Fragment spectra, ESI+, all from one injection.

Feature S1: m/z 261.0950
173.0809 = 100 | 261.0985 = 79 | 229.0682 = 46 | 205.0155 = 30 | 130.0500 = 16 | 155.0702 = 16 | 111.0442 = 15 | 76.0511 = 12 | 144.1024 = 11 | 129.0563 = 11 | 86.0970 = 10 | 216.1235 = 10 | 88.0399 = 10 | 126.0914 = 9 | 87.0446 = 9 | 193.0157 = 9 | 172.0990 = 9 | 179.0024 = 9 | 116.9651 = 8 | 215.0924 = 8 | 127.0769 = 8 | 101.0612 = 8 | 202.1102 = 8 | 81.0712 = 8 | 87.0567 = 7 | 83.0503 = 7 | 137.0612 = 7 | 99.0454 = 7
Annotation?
Fragments with one fitting formula: 130.0500 C5H8NO3+, 126.0914 C7H12NO+, 111.0442 C6H7O2+, 88.0399 C3H6NO2+, 87.0446 C4H7O2+, 86.0970 C5H12N+. No formula scored well. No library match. tR 0.6 min.

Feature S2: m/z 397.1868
212.0700 = 100 = C11H8N4O+• | 195.0432 = 98 | 299.1095 = 76 | 337.1532 = 46 | 169.0641 = 45 = C10H7N3+• | 160.1444 = 40 = C7H18N3O+ | 143.1179 = 39 = C7H15N2O+ | 217.1049 = 39 | 186.1242 = 35 = C8H16N3O2+ | 87.0566 = 29 | 117.1400 = 15 | 319.1400 = 8 = C15H19N4O4+ loss of C6H6 | 317.1247 = 8 = C15H17N4O4+ loss of C6H8 | 152.0382 = 7 | 196.0484 = 7 | 338.1588 = 7 | 255.1465 = 6 = C11H19N4O3+ loss of C10H6O | 113.0723 = 6 | 300.1151 = 6 | 200.1295 = 6 = C10H18NO3+ loss of C11H7N3O | 213.0751 = 5 | 380.1616 = 5 = C21H22N3O4+ loss of NH3 | 136.0767 = 5 = C8H10NO+ | 363.1355 = 4 | 177.0341 = 4 | 197.1302 = 4 | 370.3865 = 4 | 271.1209 = 4
Annotation?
Tentative composition C21H25N4O4+. Confidence 0.58. tR 0.7 min.

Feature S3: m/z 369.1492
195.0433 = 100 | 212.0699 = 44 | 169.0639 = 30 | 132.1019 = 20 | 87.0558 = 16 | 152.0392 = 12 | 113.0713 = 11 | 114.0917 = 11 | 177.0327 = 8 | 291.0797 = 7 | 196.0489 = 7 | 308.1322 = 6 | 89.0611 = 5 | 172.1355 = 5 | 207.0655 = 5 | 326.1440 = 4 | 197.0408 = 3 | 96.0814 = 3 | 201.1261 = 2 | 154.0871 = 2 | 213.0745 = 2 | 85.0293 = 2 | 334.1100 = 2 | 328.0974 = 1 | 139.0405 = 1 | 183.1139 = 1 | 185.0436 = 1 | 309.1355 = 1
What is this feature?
Fragments with one fitting formula: 132.1019 C6H14NO2+, 114.0917 C6H12NO+, 113.0713 C5H9N2O+, 87.0558 C3H7N2O+. No formula scored well. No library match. tR 0.7 min.

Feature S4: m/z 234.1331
102.0554 = 100 = C4H8NO2+ loss of C6H12O3 | 113.9639 = 61 | 160.0604 = 44 = C6H10NO4+ loss of C4H10O | 234.1362 = 33 = C10H20NO5+ (precursor) | 220.9767 = 30 | 86.0605 = 28 = C4H8NO+ loss of C6H12O4 | 156.1019 = 25 = C8H14NO2+ loss of C2H6O3 | 131.9744 = 25 | 145.0494 = 24 = C6H9O4+ loss of C4H11NO | 132.0657 = 23 = C5H10NO3+ loss of C5H10O2 | 189.0870 = 23 | 198.0787 = 20 | 198.1127 = 20 = C10H16NO3+ loss of 2 H2O | 217.0853 = 20 | 87.0566 = 20 | 211.9424 = 19 | 87.0447 = 19 = C4H7O2+ loss of C6H13NO3 | 188.1283 = 18 = C9H18NO3+ loss of CH2O2 | 192.0763 = 17 | 197.9613 = 16 | 99.0445 = 16 = C5H7O2+ loss of C5H13NO3 | 101.0603 = 16 = C5H9O2+ loss of C5H11NO3 | 168.9975 = 15 | 88.0397 = 15 = C3H6NO2+ loss of C7H14O3 | 137.0597 = 15 = C8H9O2+ loss of C2H11NO3 | 115.0757 = 15 = C6H11O2+ loss of C4H9NO3 | 215.9717 = 14 | 121.9592 = 14
What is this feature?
Ion formula C10H20NO5+; adduct and structure open. A better scan would help confirm this. Confidence 0.95. tR 0.5 min.

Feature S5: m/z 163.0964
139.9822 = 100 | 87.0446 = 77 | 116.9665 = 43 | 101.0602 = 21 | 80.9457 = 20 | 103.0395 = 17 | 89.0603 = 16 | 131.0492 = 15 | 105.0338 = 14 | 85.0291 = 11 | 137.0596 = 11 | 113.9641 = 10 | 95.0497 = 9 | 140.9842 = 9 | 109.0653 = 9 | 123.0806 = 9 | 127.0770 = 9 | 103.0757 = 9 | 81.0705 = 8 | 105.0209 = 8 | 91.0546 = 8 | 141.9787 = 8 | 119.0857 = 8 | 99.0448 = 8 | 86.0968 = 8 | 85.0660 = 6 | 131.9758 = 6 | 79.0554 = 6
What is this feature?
Likely formula C7H14O4 ([M+H]+, ion C7H15O4+). Some main peaks are unassigned, so the spectrum may be mixed. tR 0.5 min.

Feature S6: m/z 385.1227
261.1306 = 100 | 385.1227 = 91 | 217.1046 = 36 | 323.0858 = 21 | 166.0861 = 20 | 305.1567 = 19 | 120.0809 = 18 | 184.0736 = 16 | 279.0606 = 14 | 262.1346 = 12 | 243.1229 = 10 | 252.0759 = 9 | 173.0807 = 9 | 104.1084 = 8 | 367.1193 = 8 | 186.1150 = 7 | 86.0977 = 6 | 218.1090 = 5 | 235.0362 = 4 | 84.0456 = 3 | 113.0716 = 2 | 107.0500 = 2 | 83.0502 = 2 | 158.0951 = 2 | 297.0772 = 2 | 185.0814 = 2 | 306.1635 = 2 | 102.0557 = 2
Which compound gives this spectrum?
Mass differences fit HPO3 to 305.1567. Fragments with one fitting formula: 120.0809 C8H10N+. Commonly read as 120.0809 (phenylalanine immonium), though other structures fit. No formula scored well. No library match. tR 0.6 min.

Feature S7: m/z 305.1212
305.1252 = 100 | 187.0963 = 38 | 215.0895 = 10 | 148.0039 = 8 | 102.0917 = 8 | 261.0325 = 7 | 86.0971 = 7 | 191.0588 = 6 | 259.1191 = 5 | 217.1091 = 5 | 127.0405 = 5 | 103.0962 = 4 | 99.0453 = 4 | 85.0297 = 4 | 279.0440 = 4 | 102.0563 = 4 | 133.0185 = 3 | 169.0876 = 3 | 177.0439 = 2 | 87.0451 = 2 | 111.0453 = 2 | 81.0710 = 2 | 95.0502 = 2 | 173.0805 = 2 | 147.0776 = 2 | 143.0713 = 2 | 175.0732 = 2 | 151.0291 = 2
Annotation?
Fragments with one fitting formula: 102.0917 C5H12NO+, 86.0971 C5H12N+. Commonly read as 86.0971 (leucine or isoleucine immonium), though other structures fit. No formula scored well. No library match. tR 0.7 min.

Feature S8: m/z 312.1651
117.0184 = 100 = C4H5O4+ loss of C8H21NO4 | 180.0879 = 82 = C6H14NO5+ loss of C6H12O3 | 89.0602 = 67 = C4H9O2+ | 173.0554 = 39 | 269.1634 = 31 | 133.0876 = 29 | 113.0722 = 27 | 151.0407 = 23 | 103.0402 = 21 | 99.0453 = 21 | 221.1043 = 21 = C12H15NO3+• | 87.0454 = 21 | 217.0643 = 17 | 84.0454 = 17 = C4H6NO+ | 180.0741 = 11 | 253.1321 = 11 | 156.0783 = 10 | 118.0227 = 10 | 86.0974 = 10 = C5H12N+ | 165.0557 = 8 = C9H9O3+ loss of C3H17NO5 | 97.0659 = 8 = C6H9O+ | 113.9648 = 8 | 181.0923 = 8 | 95.0501 = 8 = C6H7O+ | 268.1287 = 7 | 167.0721 = 7 | 126.0232 = 7 | 109.0656 = 7 = C7H9O+
Annotation?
Tentative composition C12H26NO8+. A better scan would help confirm this. Confidence 0.79. tR 0.7 min.

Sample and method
Source: Homo sapiens
MS platform: Q Exactive
Preparation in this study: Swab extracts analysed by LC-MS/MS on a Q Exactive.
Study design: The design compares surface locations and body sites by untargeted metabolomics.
Material: skin swab
Area: left
Title: MS Human habitat Group 3
MassIVE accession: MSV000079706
